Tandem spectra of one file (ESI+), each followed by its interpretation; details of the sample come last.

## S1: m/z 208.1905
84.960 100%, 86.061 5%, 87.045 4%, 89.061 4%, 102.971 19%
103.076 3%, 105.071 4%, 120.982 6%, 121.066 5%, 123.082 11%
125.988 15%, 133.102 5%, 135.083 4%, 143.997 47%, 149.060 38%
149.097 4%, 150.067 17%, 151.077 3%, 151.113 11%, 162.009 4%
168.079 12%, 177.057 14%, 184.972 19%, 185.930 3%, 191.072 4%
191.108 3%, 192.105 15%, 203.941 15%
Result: Tentative composition C10H26NO3+. This spectrum alone may not be enough to confirm it. Much of the strong signal is not assigned to this ion. Retention time: 154 s.

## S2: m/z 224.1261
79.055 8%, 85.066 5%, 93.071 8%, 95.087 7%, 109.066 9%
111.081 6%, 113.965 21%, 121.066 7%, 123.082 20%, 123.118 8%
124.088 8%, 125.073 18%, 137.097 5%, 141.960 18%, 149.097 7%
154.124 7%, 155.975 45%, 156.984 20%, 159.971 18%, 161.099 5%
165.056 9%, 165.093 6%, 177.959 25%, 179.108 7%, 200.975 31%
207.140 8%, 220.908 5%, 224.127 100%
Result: Tentative composition C10H19NNaO3+. This ion alone may not settle the call. Much of the strong signal is not assigned to this ion. Retention time: 156 s.

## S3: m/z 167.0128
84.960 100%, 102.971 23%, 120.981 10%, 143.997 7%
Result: Reads as inorganic or metal-containing ion. Confidence 0.80. Retention time: 156 s.

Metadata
Source given for the study: environmental samples
Mass spectrometer: Q Exactive
Preparation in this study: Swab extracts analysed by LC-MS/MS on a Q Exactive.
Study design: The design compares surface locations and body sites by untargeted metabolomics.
Material: car surface swab
Area: Driver
Data set: MS Human habitat Group 3
Tags: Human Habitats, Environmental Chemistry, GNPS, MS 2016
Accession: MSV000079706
